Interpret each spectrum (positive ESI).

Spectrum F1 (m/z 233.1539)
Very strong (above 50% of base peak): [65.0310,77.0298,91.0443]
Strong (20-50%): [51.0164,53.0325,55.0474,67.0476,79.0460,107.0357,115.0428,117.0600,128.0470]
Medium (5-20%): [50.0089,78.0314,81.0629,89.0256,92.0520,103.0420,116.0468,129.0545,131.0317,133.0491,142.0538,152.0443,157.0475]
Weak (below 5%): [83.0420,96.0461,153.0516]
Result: Ion formula C15H21O2+; adduct and structure open. A better scan would help confirm this. Much of the strong signal is not assigned to this ion. Elutes at 130 s.

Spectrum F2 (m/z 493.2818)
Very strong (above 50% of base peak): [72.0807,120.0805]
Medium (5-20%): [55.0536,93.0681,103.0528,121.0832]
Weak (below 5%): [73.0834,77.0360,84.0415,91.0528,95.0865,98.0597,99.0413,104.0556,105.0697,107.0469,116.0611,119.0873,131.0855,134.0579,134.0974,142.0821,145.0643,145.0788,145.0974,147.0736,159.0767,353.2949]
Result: Fragments with one fitting formula: 120.0805 C8H10N+, 72.0807 C4H10N+, 55.0536 C4H7+. No formula scored well. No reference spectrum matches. Elutes at 132 s.

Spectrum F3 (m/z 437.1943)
Very strong (above 50% of base peak): [57.0690 [C4H9+]]
Strong (20-50%): [79.0516,81.0678,146.1076,198.1275]
Medium (5-20%): [55.0529 [C4H7+],58.0651,69.0710 [C5H9+],86.0953,88.0182,93.0697 [C7H9+],106.0718,107.0882,116.0575,120.9968,133.0877,145.0520,154.0561,155.0468 [C9H8NaO+],158.0667,167.0731,170.0852,179.0762,210.1106,284.1422,368.3254]
Weak (below 5%): [192.0771,223.1431]
Result: Best ion formula, uncertain: C24H30NaO6+. A better scan would help confirm this. Elutes at 135 s.
Candidates for C24H30O6 [M+Na]+, with the chance of each: Eplerenone, COC(=O)C1CC2=CC(=O)CCC2(C)C23OC2CC2(C)C(CCC24CCC(=O)O4)C13 0.24; not listed 0.76

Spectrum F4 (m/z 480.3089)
Very strong (above 50% of base peak): [72.0810 [C4H10N+]]
Medium (5-20%): [55.0540 [C4H7+],58.0643 [C3H8N+],69.0701 [C5H9+],70.0653 [C4H8N+],73.0837]
Weak (below 5%): [55.0172,56.0481,57.0579,57.0703,67.0541 [C5H7+],71.0851,79.0522,81.0714,83.0857,90.0890,91.0540,97.1032,131.0164,132.0683]
Result: Probably LPE 18:1, C23H46NO7P, as [M+H]+. A better scan would help confirm this. Elutes at 137 s.

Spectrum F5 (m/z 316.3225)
Very strong (above 50% of base peak): [57.0702 [C4H9+],70.0649 [C4H8N+]]
Medium (5-20%): [52.0172,55.0536 [C4H7+],56.0487 [C3H6N+],58.0637 [C3H8N+],68.0489 [C4H6N+],71.0685]
Weak (below 5%): [53.0403,71.0854,88.0725,128.9349]
Result: [M+H]+ of C19H41NO2; a weak lead is 2-[2-hydroxyethyl(pentadecyl)amino]ethanol, CCCCCCCCCCCCCCCN(CCO)CCO or something close to it. Elutes at 137 s.
Candidates for C19H41NO2 [M+H]+, with the chance of each: 2-[2-hydroxyethyl(pentadecyl)amino]ethanol, CCCCCCCCCCCCCCCN(CCO)CCO 0.55; not listed 0.45

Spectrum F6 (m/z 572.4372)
Very strong (above 50% of base peak): [57.0700 [C4H9+],71.0851 [C5H11+],89.0595 [C4H9O2+]]
Strong (20-50%): [55.0539 [C4H7+],85.1040]
Medium (5-20%): [58.0719,69.0675,73.0641 [C4H9O+],86.0949,87.0437 [C4H7O2+],90.0608,97.0863,146.0948,184.0950 [C9H14NO3+],195.0878,207.8191,223.1057,280.0486,307.1057,392.1412,554.2825]
Weak (below 5%): [77.0351,107.0494,145.1019 [C11H13+],304.2822 [C17H38NO3+],361.2062,364.1647,387.2773]
Result: [M+NH4]+ of C28H58O10; a weak lead is CCCCCCCCCCOCCOCCOCCOCCOCCOCCOCCOCCOCCO or something close to it. Elutes at 138 s.
Candidates for C28H58O10 [M+NH4]+, with the chance of each: CCCCCCCCCCOCCOCCOCCOCCOCCOCCOCCOCCOCCO 0.55; not listed 0.45

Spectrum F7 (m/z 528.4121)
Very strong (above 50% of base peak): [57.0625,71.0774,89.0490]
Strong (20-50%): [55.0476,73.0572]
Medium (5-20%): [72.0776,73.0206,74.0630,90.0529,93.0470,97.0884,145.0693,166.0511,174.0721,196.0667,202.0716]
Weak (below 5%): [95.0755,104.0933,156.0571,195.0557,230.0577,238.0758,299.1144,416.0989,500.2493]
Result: Best ion formula, uncertain: C26H58NO9+. A better scan would help confirm this. Much of the strong signal is not assigned to this ion. Elutes at 139 s.

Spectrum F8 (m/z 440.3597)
Very strong (above 50% of base peak): [57.0704 [C4H9+]]
Strong (20-50%): [55.0536 [C4H7+]]
Medium (5-20%): [71.0839 [C5H11+],89.0606 [C4H9O2+],90.0601]
Weak (below 5%): [57.0330,57.9875,73.0632,83.0836,133.0626,211.1240,229.0832,296.8073,393.2334,412.4034]
Result: C22H50NO7+; most likely C22H46O7 as [M+NH4]+. No structure assigned. Elutes at 140 s.
Candidates for C22H46O7 [M+NH4]+, with the chance of each: CCCCCCCCCCOCCOCCOCCOCCOCCOCCO 0.50; not listed 0.50

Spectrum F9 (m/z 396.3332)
Very strong (above 50% of base peak): [57.0701 [C4H9+]]
Medium (5-20%): [58.0743,69.0687 [C5H9+],71.0823,85.0996 [C6H13+],86.0953,104.0596,135.9228,167.0734]
Weak (below 5%): [89.0582,290.1315]
Result: C20H46NO6+; most likely C20H42O6 as [M+NH4]+. No structure assigned. Elutes at 141 s.
Candidates for C20H42O6 [M+NH4]+, with the chance of each: 2-[2-[2-[2-(2-decoxyethoxy)ethoxy]ethoxy]ethoxy]ethanol, CCCCCCCCCCOCCOCCOCCOCCOCCO 0.10; not listed 0.90

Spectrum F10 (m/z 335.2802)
Very strong (above 50% of base peak): [57.0697 [C4H9+]]
Strong (20-50%): [55.0175 [C3H3O+],71.0848 [C5H11+],91.0510]
Medium (5-20%): [51.0218 [C4H3+],55.0528 [C4H7+],56.0584,69.0672,79.0543 [C6H7+],184.1039,206.0820]
Weak (below 5%): [70.9573]
Result: Best ion formula, uncertain: C18H39O5+. A better scan would help confirm this. Elutes at 141 s.
Candidates for C18H38O5 [M+H]+, with the chance of each: 2-[2-[2-(2-decoxyethoxy)ethoxy]ethoxy]ethanol, CCCCCCCCCCOCCOCCOCCOCCO 0.16; not listed 0.84

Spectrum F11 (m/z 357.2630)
Very strong (above 50% of base peak): [55.0546 [C4H7+]]
Strong (20-50%): [69.0679]
Medium (5-20%): [56.0571,65.0385 [C5H5+],77.0393 [C6H5+],88.0787,91.0531 [C7H7+],91.0697,128.0648,145.0857 [C7H13O3+],174.0309,180.0771,184.1134,199.1227,312.1679,326.1842]
Weak (below 5%): [204.0536,276.1353]
Result: C20H37O5+; most likely C20H36O5 as [M+H]+. No structure assigned. A better scan would help confirm this. Elutes at 142 s.

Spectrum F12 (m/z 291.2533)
Very strong (above 50% of base peak): [53.0401,55.0532 [C4H7+],57.0702 [C4H9+],77.0383 [C6H5+],163.0535]
Strong (20-50%): [51.0218 [C4H3+]]
Medium (5-20%): [55.0169 [C3H3O+],102.0435,109.0623]
Weak (below 5%): [191.0845]
Result: Best ion formula, uncertain: C16H35O4+. A better scan would help confirm this. Elutes at 142 s.

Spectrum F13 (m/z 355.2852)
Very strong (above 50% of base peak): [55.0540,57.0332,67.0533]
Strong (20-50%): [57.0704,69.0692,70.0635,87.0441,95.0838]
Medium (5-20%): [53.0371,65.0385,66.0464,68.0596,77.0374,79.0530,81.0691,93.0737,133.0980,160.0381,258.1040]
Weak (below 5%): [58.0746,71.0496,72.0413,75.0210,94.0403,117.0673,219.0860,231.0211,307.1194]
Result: Fragments with one fitting formula: 87.0441 C4H7O2+, 70.0635 C4H8N+, 69.0692 C5H9+, 65.0385 C5H5+, 57.0704 C4H9+, 57.0332 C3H5O+, 55.0540 C4H7+. No formula scored well. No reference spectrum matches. Elutes at 146 s.

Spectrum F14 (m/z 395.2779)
Very strong (above 50% of base peak): [91.0531 [C7H7+],119.0849 [C9H11+]]
Strong (20-50%): [104.0628,107.0866 [C8H11+]]
Medium (5-20%): [55.0543 [C4H7+],57.0699 [C4H9+],65.0365,69.0330 [C4H5O+],77.0395 [C6H5+],79.0555 [C6H7+],103.0564,105.0705 [C8H9+],117.0661,135.0760]
Weak (below 5%): [67.0546 [C5H7+],76.8712,92.0556,93.0663,95.0455,118.0778,120.0852,128.0596,170.0990,191.1180]
Result: C23H39O5+; most likely C23H38O5 as [M+H]+. No structure assigned. A better scan would help confirm this. Elutes at 146 s.
Candidates for C23H38O5 [M+H]+, with the chance of each: Gemeprost, CCCCC(C)(C)C(O)C=CC1C(O)CC(=O)C1CCCCC=CC(=O)OC 0.18; not listed 0.82

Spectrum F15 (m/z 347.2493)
Very strong (above 50% of base peak): [91.0547 [C7H7+],144.0806 [C10H10N+],158.0961 [C11H12N+ loss of C13H19N]]
Strong (20-50%): [77.0381 [C6H5+],117.0574,118.0647 [C8H8N+],130.0647 [C9H8N+],132.0820 [C9H10N+],143.0722,159.1028]
Medium (5-20%): [79.0537 [C6H7+],92.0575,105.0704 [C8H9+],106.0648 [C7H8N+],115.0530 [C9H7+],127.0534 [C10H7+],131.0736,133.0810,145.0842,157.0871,171.1033,172.1121 [C12H14N+ loss of C12H17N],174.1332,219.0925 [C15H11N2+ loss of C9H20],258.1256,259.1369,300.1496,301.1689]
Result: Best ion formula, uncertain: C24H31N2+. Elutes at 148 s.
Candidates for C24H30N2 [M+H]+, with the chance of each: CC1=CC(C)(C)Nc2ccc(C3(C)CC(C)(C)Nc4ccccc43)cc21 0.16; not listed 0.84

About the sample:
Species: Antarctic bacteria
Acquired on: Agilent QTOF
Sample: medium: ES; treatment: lipopolysaccharide (LPS)
Project: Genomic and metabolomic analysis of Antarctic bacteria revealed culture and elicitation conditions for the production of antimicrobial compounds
